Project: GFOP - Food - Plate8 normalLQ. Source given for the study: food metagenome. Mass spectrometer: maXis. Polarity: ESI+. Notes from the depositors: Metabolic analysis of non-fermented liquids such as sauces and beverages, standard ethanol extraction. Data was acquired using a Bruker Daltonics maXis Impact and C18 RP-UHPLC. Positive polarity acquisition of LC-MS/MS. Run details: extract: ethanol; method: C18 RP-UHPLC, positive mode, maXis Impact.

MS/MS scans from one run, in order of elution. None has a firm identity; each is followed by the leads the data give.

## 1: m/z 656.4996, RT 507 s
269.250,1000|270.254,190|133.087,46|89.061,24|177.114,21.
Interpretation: Tentative formulas, best first: C39H66N3O5+, score 0.26. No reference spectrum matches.

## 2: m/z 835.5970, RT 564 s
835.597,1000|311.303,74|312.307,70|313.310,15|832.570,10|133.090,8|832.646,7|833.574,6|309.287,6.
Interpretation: Tentative composition C44H84NO13+. The selected precursor is its M+1 isotope peak.

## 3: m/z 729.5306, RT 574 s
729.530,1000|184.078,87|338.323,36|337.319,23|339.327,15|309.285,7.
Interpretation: Tentative composition C38H76NNaO8P+. The selected precursor is its M+1 isotope peak. Estimated probability 0.54.

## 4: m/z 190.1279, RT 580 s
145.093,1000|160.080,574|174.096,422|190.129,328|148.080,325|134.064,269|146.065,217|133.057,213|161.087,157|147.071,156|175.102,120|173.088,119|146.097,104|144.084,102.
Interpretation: Precursor loses C4H8 to 134.064. Tentative formulas, best first: C9H20NOS+, score 0.33. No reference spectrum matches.

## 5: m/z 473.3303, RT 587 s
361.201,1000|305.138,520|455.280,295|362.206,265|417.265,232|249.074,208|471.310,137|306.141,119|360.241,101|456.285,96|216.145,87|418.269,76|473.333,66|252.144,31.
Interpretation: Precursor loses C4H8 to 417.265. No confident formula. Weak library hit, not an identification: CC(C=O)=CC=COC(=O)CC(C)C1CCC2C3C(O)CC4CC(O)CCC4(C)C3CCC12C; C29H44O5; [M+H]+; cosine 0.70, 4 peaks.

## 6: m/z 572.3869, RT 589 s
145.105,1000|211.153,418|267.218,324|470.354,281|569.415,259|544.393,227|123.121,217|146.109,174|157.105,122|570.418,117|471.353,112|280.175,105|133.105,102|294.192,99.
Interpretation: Precursor loses CO to 544.393. No confident formula. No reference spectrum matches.

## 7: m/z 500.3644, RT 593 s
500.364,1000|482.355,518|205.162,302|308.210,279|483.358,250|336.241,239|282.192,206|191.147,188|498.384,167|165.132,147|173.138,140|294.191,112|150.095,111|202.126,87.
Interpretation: Precursor loses H2O to 482.355. No confident formula. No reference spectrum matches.

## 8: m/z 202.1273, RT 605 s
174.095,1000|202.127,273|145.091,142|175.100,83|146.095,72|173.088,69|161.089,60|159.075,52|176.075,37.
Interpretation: Precursor loses C2H4 to 174.095. Tentative formulas, best first: C10H20NOS+, score 0.41. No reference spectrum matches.

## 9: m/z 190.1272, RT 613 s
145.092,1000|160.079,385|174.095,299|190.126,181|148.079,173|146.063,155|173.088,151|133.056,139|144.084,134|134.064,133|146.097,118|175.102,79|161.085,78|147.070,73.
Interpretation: Precursor loses C3H6 to 148.079, C4H8 to 134.064. Tentative formulas, best first: C9H20NOS+, score 0.41. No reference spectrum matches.

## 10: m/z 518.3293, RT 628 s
264.121,1000|266.118,280 C17H16NO2+|265.125,212|188.111,137 C9H18NOS+|328.153,100 C19H22NO4+|145.105,98 C8H17S+|248.117,79|234.100,78|228.145,67 C12H22NOS+|229.149,59|133.106,56 C7H17S+|342.169,56 C20H24NO4+|251.112,36|500.310,34.
Interpretation: Tentative composition C30H48NO4S+. Estimated probability 0.51.

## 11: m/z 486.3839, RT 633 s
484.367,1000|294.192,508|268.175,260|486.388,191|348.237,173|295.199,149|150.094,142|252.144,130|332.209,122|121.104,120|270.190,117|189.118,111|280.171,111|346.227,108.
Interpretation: Tentative formulas, best first: C27H52NO6+, score 0.08. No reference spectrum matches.

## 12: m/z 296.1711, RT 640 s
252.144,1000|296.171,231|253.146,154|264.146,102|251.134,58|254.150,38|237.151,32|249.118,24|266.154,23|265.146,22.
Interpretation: Precursor loses CH4O to 264.146. Tentative formulas, best first: C12H26NO7+, score 0.33. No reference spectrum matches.

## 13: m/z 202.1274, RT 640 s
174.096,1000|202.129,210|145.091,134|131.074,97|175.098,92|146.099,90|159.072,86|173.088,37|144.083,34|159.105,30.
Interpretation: Precursor loses C2H4 to 174.096. Tentative formulas, best first: C10H20NOS+, score 0.34. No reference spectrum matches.

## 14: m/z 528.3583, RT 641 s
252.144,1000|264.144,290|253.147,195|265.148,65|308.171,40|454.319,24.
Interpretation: Tentative formulas, best first: C28H50NO8+, score 0.09. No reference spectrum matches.

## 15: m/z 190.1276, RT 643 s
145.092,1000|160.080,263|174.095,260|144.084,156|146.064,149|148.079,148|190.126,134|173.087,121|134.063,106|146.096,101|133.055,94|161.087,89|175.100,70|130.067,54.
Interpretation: Tentative formulas, best first: C9H20NOS+, score 0.37. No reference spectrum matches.

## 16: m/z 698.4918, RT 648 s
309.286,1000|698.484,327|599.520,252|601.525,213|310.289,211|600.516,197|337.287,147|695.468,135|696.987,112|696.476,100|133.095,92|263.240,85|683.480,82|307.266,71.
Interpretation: Precursor loses H3PO4 to 600.516. No confident formula. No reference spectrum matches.

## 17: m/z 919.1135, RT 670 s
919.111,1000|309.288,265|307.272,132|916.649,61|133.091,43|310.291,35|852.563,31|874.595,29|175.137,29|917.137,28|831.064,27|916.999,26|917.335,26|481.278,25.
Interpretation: No confident formula. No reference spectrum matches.

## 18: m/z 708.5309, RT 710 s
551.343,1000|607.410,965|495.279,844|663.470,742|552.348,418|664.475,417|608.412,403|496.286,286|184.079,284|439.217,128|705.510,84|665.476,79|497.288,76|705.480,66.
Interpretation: Precursor loses C2H7N to 663.470. Tentative formulas, best first: C37H74NO11+, score 0.12. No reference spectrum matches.

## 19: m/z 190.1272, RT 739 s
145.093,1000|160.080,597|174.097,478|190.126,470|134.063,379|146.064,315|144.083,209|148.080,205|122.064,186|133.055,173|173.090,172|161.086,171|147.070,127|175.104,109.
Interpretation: Precursor loses C3H6 to 148.080, C5H8 to 122.064. Tentative formulas, best first: C9H20NOS+, score 0.53. If right, neutral C9H19NOS, [M+H]+. Under C9H20NOS+: assigned ions: 174.097 C8H16NOS+, 160.080 C7H14NOS+, 148.080 C6H14NOS+, 146.064 C6H12NOS+, 144.083 C7H14NS+, 134.063 C5H12NOS+, 122.064 C4H12NOS+. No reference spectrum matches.

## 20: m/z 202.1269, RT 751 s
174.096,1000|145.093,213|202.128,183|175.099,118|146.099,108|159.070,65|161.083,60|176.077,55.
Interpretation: Precursor loses C2H4 to 174.096. Tentative formulas, best first: C10H20NOS+, score 0.77. If right, neutral C10H19NOS, [M+H]+. Under C10H20NOS+: peaks explained: 174.096 C8H16NOS+, 146.099 C7H16NS+. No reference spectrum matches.

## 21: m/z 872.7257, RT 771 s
309.282,1000 C20H37O2+|310.286,222|872.728,88 C50H98NO10+ (precursor)|311.289,23.
Interpretation: Likely CCCCCCCCC=CCCCCCCCC(=O)OCCOCCOCCOCCOCCOCCOCCOC(=O)CCCCCCCC=CCCCCCCCC or a close isomer (C50H94O10, [M+NH4]+). Estimated probability 0.78.
Possible structures for C50H94O10 [M+NH4]+ (probability): CCCCCCCCC=CCCCCCCCC(=O)OCCOCCOCCOCCOCCOCCOCCOC(=O)CCCCCCCC=CCCCCCCCC 78%; not listed 22%

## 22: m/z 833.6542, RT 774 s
833.654,1000 C48H90NaO9+ (precursor)|310.286,12|309.281,11 C20H37O2+.
Interpretation: [M+Na]+ of C48H90O9; a weak lead is CCCCCCCCC=CCCCCCCCC(=O)OCCOCCOCCOCCOCCOCCOC(=O)CCCCCCCC=CCCCCCCCC or something close to it. Another ion of the same compound would help confirm this. Estimated probability 0.52.

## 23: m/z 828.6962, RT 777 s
309.281,1000 C20H37O2+|310.285,208|828.695,57 C48H94NO9+ (precursor)|311.287,22.
Interpretation: [M+NH4]+ of C48H90O9; a weak lead is CCCCCCCCC=CCCCCCCCC(=O)OCCOCCOCCOCCOCCOCCOC(=O)CCCCCCCC=CCCCCCCCC or something close to it. Class: Glycerolipids. Estimated probability 0.65.
Possible structures for C48H90O9 [M+NH4]+ (probability): CCCCCCCCC=CCCCCCCCC(=O)OCCOCCOCCOCCOCCOCCOC(=O)CCCCCCCC=CCCCCCCCC 65%; not listed 35%

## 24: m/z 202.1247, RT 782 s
174.092,1000 C11H12NO+ loss of C2H4|145.089,197|202.124,193 C13H16NO+ (precursor)|146.094,101|173.085,98|175.096,82|159.072,55|131.072,35.
Interpretation: Tentatively 6-ethoxy-2,4-dimethylquinoline, CCOc1ccc2nc(C)cc(C)c2c1 (C13H15NO, [M+H]+). Class: Quinolines and derivatives. Estimated probability 0.68.
Possible structures for C13H15NO [M+H]+ (probability): 6-ethoxy-2,4-dimethylquinoline, CCOc1ccc2nc(C)cc(C)c2c1 68%; not listed 32%

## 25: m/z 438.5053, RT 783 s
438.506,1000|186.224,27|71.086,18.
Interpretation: The ion is C30H64N+. This scan alone may not settle the call.

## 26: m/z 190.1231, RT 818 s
145.090,1000|160.076,698 C10H10NO+ loss of C2H6|174.092,653 C11H12NO+ loss of CH4|146.061,504 C9H8NO+ loss of C3H8|148.076,332 C9H10NO+ loss of C3H6|190.124,304 C12H16NO+ (precursor)|161.082,251|134.061,248 C8H8NO+ loss of C4H8|175.102,217|173.083,206|147.067,193|133.053,191|122.061,158 C7H8NO+ loss of C5H8|146.093,131.
Interpretation: Ion C12H16NO+, likely [M+H]+ of C12H15NO; structure open. Estimated probability 0.86.
Possible structures for C12H15NO [M+H]+ (probability): 2,2,4-trimethyl-1H-quinolin-6-ol, CC1=CC(C)(C)Nc2ccc(O)cc21 17%; 2,2,4-trimethyl-1H-quinolin-7-ol, CC1=CC(C)(C)Nc2cc(O)ccc21 7%; not listed 76%
